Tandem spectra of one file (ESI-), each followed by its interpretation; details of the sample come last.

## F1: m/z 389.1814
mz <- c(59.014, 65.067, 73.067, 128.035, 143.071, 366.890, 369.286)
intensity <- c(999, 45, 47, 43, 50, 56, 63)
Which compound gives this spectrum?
Assigned ions: 143.071 C7H11O3-, 59.014 C2H3O2-. Ion formula probably C18H29O9-. Estimated probability 0.66. The spectrum may be mixed. RT 280 s. Collision energy 30.

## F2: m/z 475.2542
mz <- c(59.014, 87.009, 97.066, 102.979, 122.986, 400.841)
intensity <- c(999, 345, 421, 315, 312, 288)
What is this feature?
Ion formula probably C23H39O10-. This scan alone may not settle the call. Estimated probability 0.88. The spectrum may be mixed. RT 279 s. Collision energy 30.

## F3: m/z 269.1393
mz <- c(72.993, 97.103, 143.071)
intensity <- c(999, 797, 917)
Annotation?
Ion formula probably C14H21O5-. Estimated probability 0.72. The spectrum may be mixed. RT 280 s. Collision energy 30.

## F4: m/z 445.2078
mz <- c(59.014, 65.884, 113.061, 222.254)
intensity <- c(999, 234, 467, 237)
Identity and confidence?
Ion formula probably C21H33O10-. This scan alone may not settle the call. Estimated probability 0.83. The spectrum may be mixed. RT 280 s. Collision energy 30.

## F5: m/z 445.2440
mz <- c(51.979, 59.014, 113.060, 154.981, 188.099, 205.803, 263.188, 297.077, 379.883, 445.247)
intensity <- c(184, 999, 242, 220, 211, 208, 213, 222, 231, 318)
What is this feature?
Ion formula probably C22H37O9-. This scan alone may not settle the call. The spectrum may be mixed. RT 279 s. Collision energy 30.

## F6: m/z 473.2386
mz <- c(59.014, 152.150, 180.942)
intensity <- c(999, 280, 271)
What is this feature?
Composition C23H37O10-; not identified further. This scan alone may not settle the call. Estimated probability 0.90. The spectrum may be mixed. RT 279 s. Collision energy 30.

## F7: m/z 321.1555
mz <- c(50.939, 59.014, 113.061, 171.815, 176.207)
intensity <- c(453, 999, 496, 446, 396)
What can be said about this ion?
Ion formula probably C14H25O8-. This scan alone may not settle the call. Estimated probability 0.90. RT 280 s. Collision energy 30.

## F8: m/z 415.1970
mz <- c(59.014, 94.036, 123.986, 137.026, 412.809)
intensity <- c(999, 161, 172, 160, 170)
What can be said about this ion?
Composition C20H31O9-; not identified further. This scan alone may not settle the call. Estimated probability 0.94. The spectrum may be mixed. RT 280 s. Collision energy 30.

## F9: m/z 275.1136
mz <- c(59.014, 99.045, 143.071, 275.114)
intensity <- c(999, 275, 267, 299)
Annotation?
Composition C12H19O7-; not identified further. This scan alone may not settle the call. Estimated probability 0.92. The spectrum may be mixed. RT 280 s. Collision energy 30.

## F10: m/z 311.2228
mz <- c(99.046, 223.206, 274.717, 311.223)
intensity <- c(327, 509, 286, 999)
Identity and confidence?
Ion formula probably C18H31O4-. This scan alone may not settle the call. Estimated probability 0.80. The spectrum may be mixed. RT 281 s. Collision energy 30.
Possible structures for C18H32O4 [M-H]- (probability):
3-[(1S)-1-acetyloxyhexyl]dec-4-enoic acid, CCCCCC=CC(CC(=O)O)C(CCCCC)OC(C)=O: 0.06
3-acetyloxyhexadec-7-enoic acid, CCCCCCCCC=CCCCC(CC(=O)O)OC(C)=O: 0.04
something else: 0.90

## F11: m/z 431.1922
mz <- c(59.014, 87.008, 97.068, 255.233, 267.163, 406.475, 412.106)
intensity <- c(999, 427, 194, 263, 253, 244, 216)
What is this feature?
Fragments: 87.008 C3H3O3-, 59.014 C2H3O2-. Ion formula probably C20H31O10-. Estimated probability 0.83. The spectrum may be mixed. RT 280 s. Collision energy 30.

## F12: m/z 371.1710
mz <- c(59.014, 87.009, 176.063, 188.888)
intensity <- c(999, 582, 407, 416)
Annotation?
Assigned ions: 87.009 C3H3O3-, 59.014 C2H3O2-. Ion formula probably C18H27O8-. Estimated probability 0.73. The spectrum may be mixed. RT 279 s. Collision energy 30.

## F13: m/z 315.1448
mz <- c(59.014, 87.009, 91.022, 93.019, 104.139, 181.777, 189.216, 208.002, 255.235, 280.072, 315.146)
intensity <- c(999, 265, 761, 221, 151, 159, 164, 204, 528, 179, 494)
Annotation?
Composition C15H23O7-; not identified further. This ion alone may not settle the call. Much of the strong signal is not assigned to this ion. RT 280 s. Collision energy 30.

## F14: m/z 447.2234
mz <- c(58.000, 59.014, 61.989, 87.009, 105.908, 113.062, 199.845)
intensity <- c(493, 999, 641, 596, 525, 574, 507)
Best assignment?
Ion formula probably C21H35O10-. This scan alone may not settle the call. Estimated probability 0.88. RT 280 s. Collision energy 30.

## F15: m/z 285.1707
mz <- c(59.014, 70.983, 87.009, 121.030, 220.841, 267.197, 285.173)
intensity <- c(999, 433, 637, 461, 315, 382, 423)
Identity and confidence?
Assigned ions: 121.030 C7H5O2-, 87.009 C3H3O3-, 59.014 C2H3O2-. Ion formula probably C15H25O5-. Estimated probability 0.62. The spectrum may be mixed. RT 280 s. Collision energy 30.

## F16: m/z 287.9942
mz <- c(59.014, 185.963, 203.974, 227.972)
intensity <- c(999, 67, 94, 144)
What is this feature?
Formula candidates: C8H8N3O5P2- (score 0.54, explains 59%); C6H11NO8PS- (score 0.10, explains 59%). If right, neutral C8H9N3O5P2, [M-H]-. RT 281 s. Collision energy 30.

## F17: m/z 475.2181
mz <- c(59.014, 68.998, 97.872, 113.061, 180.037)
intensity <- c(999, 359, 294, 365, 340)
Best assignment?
Ion formula probably C22H35O11-. This scan alone may not settle the call. Estimated probability 0.83. The spectrum may be mixed. RT 281 s. Collision energy 30.

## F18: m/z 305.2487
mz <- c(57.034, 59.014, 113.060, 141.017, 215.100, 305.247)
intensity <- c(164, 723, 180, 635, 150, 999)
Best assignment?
Ion C20H33O2-, likely [M-H]- of C20H34O2; structure open. Estimated probability 0.86. The spectrum may be mixed. RT 280 s. Collision energy 30.

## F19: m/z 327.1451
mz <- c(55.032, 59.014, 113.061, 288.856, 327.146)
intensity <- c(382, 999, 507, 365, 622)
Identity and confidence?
Ion formula probably C16H23O7-. This scan alone may not settle the call. Estimated probability 0.77. The spectrum may be mixed. RT 281 s. Collision energy 30.

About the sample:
Source: Caenorhabditis elegans
Acquired on: Thermo Orbitrap ID-X Tribrid
Genotype: osm-8(dr170) mutant
Medium: NGM plates with OP50, 51 mM NaCl
Material: whole worms (day 1 adults)
Time: day 1 adult
Method: negative mode lipidomics, C18
Sample: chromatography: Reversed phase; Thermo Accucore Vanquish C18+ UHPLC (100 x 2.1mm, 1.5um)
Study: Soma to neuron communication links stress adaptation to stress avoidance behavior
